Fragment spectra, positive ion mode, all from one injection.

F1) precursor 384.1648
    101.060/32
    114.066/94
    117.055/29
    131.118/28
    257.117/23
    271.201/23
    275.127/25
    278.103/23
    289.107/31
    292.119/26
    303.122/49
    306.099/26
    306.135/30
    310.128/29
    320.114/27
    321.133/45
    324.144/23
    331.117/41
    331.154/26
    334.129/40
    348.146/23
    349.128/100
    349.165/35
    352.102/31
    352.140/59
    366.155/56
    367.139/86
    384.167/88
The ion is C18H26NO8+. It comes off at 5.2 min.

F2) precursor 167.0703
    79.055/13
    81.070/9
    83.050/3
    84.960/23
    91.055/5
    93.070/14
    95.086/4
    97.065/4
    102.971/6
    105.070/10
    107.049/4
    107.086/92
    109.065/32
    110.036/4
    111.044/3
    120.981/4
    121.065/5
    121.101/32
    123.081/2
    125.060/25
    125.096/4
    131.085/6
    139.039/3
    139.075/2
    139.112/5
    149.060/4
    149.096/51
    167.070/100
Ion C9H11O3+, likely [M+H]+ of C9H10O3; structure open. (p = 0.74). It comes off at 5.2 min.
Peak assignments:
  167.070 = C9H11O3+ precursor
  149.060 = C9H9O2+ loss of H2O
  125.060 = C7H9O2+ loss of C2H2O
  121.065 = C8H9O+ loss of CH2O2
  109.065 = C7H9O+ loss of C2H2O2
  105.070 = C8H9+ loss of CH2O3
  97.065 = C6H9O+ loss of C3H2O2
  95.086 = C7H11+ loss of C2O3
  93.070 = C7H9+ loss of C2H2O3
  91.055 = C7H7+ loss of C2H4O3
  81.070 = C6H9+ loss of C3H2O3
  79.055 = C6H7+ loss of C3H4O3

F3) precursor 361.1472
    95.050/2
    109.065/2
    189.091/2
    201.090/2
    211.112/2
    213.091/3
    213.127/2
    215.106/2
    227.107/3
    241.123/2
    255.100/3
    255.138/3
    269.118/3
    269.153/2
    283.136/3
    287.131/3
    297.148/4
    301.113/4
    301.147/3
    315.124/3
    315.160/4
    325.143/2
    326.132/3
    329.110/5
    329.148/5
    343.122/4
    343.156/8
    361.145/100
Small ions: 109.065 C7H9O+, 95.050 C6H7O+. It comes off at 5.5 min.

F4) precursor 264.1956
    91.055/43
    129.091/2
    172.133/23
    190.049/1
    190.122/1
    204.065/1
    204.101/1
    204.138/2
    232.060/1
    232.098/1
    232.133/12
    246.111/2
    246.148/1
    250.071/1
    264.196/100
Small ions: 91.055 C7H7+. Commonly read as 91.055 (benzyl or tropylium), though other structures fit. Ranked ion formulas (unconfirmed): C16H26NO2+ (29% of fragment height). It comes off at 5.5 min.

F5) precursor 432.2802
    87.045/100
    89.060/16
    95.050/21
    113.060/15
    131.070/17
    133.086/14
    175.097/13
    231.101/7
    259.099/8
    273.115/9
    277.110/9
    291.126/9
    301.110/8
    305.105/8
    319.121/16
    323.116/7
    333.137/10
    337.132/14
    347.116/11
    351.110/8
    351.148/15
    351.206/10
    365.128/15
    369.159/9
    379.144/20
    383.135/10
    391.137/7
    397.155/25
Likely Nonaethylene glycol, OCCOCCOCCOCCOCCOCCOCCOCCOCCO or a close isomer (C18H38O10, [M+NH4]+). (p = 0.84). It comes off at 5.2 min.
Possible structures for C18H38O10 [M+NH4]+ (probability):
  Nonaethylene glycol, OCCOCCOCCOCCOCCOCCOCCOCCOCCO 36%
  something else 64%
Peak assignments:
  231.101 = C14H15O3+
  175.097 = C8H15O4+
  133.086 = C6H13O3+
  131.070 = C6H11O3+
  113.060 = C6H9O2+
  95.050 = C6H7O+
  89.060 = C4H9O2+
  87.045 = C4H7O2+

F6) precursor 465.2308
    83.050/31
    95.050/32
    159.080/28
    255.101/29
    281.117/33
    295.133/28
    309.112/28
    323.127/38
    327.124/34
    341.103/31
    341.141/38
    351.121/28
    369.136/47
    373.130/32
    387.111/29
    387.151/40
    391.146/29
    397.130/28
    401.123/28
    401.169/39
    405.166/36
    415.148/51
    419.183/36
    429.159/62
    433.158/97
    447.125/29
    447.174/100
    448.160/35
The ion is C19H38NaO11+. This ion alone may not settle the call. It comes off at 5.3 min.

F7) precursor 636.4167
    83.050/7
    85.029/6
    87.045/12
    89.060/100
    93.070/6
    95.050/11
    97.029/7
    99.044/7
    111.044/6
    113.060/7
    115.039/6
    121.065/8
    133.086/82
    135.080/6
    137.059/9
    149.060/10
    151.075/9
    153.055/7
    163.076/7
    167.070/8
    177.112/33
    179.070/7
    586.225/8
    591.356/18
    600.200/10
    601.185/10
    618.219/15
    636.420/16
Tentative composition C28H62NO14+. This spectrum alone may not be enough to confirm it. (p = 0.71). It comes off at 5.3 min.
Possible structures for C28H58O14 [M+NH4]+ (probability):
  COCCOCCOCCOCCOCCOCCOCCOCCOCCOCCOCCOCCOCCOC 30%
  something else 70%
Peak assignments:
  636.420 = C28H62NO14+ precursor
  179.070 = C10H11O3+
  177.112 = C8H17O4+
  167.070 = C9H11O3+
  163.076 = C10H11O2+
  153.055 = C8H9O3+
  151.075 = C9H11O2+
  149.060 = C9H9O2+
  137.059 = C8H9O2+
  135.080 = C9H11O+
  133.086 = C6H13O3+
  121.065 = C8H9O+
  115.039 = C5H7O3+
  113.060 = C6H9O2+
  111.044 = C6H7O2+
  99.044 = C5H7O2+
  97.029 = C5H5O2+
  95.050 = C6H7O+
  93.070 = C7H9+
  89.060 = C4H9O2+
  87.045 = C4H7O2+
  85.029 = C4H5O2+
  83.050 = C5H7O+

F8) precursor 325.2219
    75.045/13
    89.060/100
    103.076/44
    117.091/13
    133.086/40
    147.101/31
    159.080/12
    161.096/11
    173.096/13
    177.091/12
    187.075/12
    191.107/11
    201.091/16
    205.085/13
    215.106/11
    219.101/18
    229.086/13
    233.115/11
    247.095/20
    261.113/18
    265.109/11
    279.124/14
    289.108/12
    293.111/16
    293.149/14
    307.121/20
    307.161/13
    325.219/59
Small ions: 147.101 C7H15O3+, 133.086 C6H13O3+, 117.091 C6H13O2+, 103.076 C5H11O2+, 89.060 C4H9O2+. Commonly read as 133.086 (polyethylene glycol unit), 89.060 (polyethylene glycol unit), though other structures fit. Ranked ion formulas (unconfirmed): C15H33O7+ (40% of fragment height). It comes off at 5.2 min.

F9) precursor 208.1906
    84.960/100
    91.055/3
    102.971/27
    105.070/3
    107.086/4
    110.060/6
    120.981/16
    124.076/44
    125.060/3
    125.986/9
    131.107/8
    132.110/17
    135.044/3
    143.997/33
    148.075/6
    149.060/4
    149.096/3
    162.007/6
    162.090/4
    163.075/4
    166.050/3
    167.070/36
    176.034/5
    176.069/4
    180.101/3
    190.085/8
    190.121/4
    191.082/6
Tentative composition C10H26NO3+. This spectrum alone may not be enough to confirm it. Some main peaks are unassigned, so the spectrum may be mixed. It comes off at 5.2 min.

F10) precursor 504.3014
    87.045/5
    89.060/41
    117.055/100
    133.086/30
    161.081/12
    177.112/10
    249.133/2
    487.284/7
Likely COC(=O)COCCOCCOCCOCCOCCOCCOCCOCCOCCO (C21H42O12, [M+NH4]+). Likely class: Carboxylic acids and derivatives. (p = 0.78). It comes off at 5.5 min.
Possible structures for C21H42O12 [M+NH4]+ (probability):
  COC(=O)COCCOCCOCCOCCOCCOCCOCCOCCOCCO 78%
  something else 22%
Peak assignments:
  177.112 = C8H17O4+ (*CCOCCOCCOCCO)
  161.081 = C7H13O4+
  133.086 = C6H13O3+ (*CCOCCOCCO)
  117.055 = C5H9O3+
  89.060 = C4H9O2+ (*CCOCCO)
  87.045 = C4H7O2+

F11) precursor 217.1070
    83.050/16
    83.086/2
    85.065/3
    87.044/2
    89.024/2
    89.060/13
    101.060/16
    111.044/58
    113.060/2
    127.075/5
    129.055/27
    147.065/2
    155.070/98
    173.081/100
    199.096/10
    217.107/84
[M+H]+ of C10H16O5; best candidate, uncertain: Lactone G (AA-DEG), O=C1CCCCC(=O)OCCOCCO1. (p = 0.62). It comes off at 5.2 min.
Possible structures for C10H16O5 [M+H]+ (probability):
  Lactone G (AA-DEG), O=C1CCCCC(=O)OCCOCCO1 62%
  something else 38%
Peak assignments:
  217.107 = C10H17O5+ precursor
  199.096 = C10H15O4+ loss of H2O
  173.081 = C8H13O4+ loss of C2H4O
  155.070 = C8H11O3+ loss of C2H6O2
  129.055 = C6H9O3+ loss of C4H8O2
  127.075 = C7H11O2+ loss of C3H6O3
  111.044 = C6H7O2+ loss of C4H10O3
  101.060 = C5H9O2+ loss of C5H8O3
  89.060 = C4H9O2+ loss of C6H8O3
  83.050 = C5H7O+ loss of C5H10O4

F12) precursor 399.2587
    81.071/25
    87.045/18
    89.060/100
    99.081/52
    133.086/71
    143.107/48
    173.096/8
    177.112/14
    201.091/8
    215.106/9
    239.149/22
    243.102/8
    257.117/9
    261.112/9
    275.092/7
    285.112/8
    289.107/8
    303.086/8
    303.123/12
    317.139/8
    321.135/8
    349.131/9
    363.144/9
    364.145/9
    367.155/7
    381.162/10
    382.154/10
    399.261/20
Ion C18H39O9+, likely [M+H]+ of C18H38O9; structure open. (p = 0.79). It comes off at 5.3 min.
Peak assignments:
  399.261 = C18H39O9+ precursor
  239.149 = C10H23O6+ loss of C8H16O3
  215.106 = C14H15O2+ loss of C4H24O7
  201.091 = C13H13O2+ loss of C5H26O7
  177.112 = C8H17O4+
  173.096 = C12H13O+
  143.107 = C8H15O2+
  133.086 = C6H13O3+
  99.081 = C6H11O+
  89.060 = C4H9O2+
  87.045 = C4H7O2+
  81.071 = C6H9+

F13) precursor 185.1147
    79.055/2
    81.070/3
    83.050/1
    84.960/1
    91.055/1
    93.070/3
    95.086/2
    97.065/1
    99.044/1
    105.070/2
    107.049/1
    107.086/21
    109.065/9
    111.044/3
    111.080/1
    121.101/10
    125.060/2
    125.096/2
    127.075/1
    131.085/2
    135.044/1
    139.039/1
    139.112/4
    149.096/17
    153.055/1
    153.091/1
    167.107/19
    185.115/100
The ion is C8H18NaO3+. This ion alone may not settle the call. It comes off at 5.2 min.

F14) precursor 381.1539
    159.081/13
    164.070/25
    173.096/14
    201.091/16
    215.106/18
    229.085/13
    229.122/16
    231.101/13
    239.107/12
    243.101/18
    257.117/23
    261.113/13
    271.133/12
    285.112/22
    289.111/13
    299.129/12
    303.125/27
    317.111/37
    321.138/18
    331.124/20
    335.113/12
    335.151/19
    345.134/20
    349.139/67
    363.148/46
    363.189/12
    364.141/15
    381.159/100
Losses from the precursor: 2 H2O to 345.134, C2H6O to 335.113, C6H12O6 to 201.091. Small ions: 159.081 C11H11O+. It comes off at 5.3 min.

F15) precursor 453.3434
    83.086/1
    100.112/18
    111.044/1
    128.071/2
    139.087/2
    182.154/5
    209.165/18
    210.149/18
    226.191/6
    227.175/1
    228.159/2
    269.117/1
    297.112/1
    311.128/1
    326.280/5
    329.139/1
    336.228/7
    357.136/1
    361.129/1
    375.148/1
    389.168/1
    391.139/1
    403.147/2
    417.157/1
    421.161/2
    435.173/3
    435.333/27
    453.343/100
The ion is C24H45N4O4+. (p = 1.00). It comes off at 5.4 min.
Peak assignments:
  453.343 = C24H45N4O4+ precursor
  336.228 = C18H30N3O3+ loss of C6H15NO
  326.280 = C18H36N3O2+ loss of C6H9NO2
  228.159 = C12H22NO3+
  227.175 = C12H23N2O2+
  226.191 = C12H24N3O+
  210.149 = C12H20NO2+
  209.165 = C12H21N2O+
  182.154 = C11H20NO+
  139.087 = C7H11N2O+
  128.071 = C6H10NO2+
  111.044 = C6H7O2+
  100.112 = C6H14N+
  83.086 = C6H11+

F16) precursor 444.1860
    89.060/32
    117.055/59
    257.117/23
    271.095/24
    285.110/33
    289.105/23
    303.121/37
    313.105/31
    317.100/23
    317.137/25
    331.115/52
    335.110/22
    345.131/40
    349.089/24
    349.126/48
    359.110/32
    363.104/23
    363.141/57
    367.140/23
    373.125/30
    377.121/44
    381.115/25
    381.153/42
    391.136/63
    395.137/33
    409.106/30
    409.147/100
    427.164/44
Tentative composition C20H30NO10+. This ion alone may not settle the call. It comes off at 5.3 min.

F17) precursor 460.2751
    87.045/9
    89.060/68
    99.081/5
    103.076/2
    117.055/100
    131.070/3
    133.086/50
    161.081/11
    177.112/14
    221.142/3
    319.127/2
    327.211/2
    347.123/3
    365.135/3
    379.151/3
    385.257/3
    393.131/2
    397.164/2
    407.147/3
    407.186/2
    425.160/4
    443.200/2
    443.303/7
Likely COC(=O)COCCOCCOCCOCCOCCOCCOCCOCCO (C19H38O11, [M+NH4]+). Likely class: Carboxylic acids and derivatives. (p = 0.72). It comes off at 5.3 min.
Possible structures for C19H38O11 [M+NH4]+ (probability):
  COC(=O)COCCOCCOCCOCCOCCOCCOCCOCCO 72%
  O=C(O)CCOCCOCCOCCOCCOCCOCCOCCOCCO 5%
  something else 23%
Peak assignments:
  177.112 = C8H17O4+ (*CCOCCOCCOCCO)
  161.081 = C7H13O4+
  133.086 = C6H13O3+ (*CCOCCOCCO)
  117.055 = C5H9O3+
  99.081 = C6H11O+
  89.060 = C4H9O2+ (*CCOCCO)
  87.045 = C4H7O2+

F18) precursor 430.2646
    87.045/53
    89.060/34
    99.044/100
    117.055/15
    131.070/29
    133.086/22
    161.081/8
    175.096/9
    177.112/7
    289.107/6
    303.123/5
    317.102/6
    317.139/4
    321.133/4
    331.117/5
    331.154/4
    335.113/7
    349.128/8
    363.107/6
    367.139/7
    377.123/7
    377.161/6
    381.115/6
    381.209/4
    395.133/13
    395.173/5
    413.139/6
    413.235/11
Tentatively COC(=O)CCOCCOCCOCCOCCOCCOCCOCCO or a related isomer (C18H36O10, [M+NH4]+). (p = 0.51). It comes off at 5.4 min.
Possible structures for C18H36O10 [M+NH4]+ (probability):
  COC(=O)CCOCCOCCOCCOCCOCCOCCOCCO 27%
  something else 73%
Peak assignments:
  177.112 = C8H17O4+
  175.096 = C8H15O4+
  161.081 = C7H13O4+
  133.086 = C6H13O3+
  131.070 = C6H11O3+
  117.055 = C5H9O3+
  99.044 = C5H7O2+
  89.060 = C4H9O2+
  87.045 = C4H7O2+

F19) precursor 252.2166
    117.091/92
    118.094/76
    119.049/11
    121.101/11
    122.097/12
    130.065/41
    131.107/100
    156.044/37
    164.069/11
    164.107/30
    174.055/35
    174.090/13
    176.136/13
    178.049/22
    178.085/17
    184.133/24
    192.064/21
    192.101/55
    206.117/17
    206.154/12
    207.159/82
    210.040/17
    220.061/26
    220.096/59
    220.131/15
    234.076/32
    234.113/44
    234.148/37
Losses from the precursor: C2H7N to 207.159. It comes off at 5.3 min.

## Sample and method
Study organism: Microbiota
Instrument: Q Exactive
Material: coral reef dissolved organic matter
Method: Q Exactive
Study: 190325 TX CU18 MCSMAC MeOH H20 FA
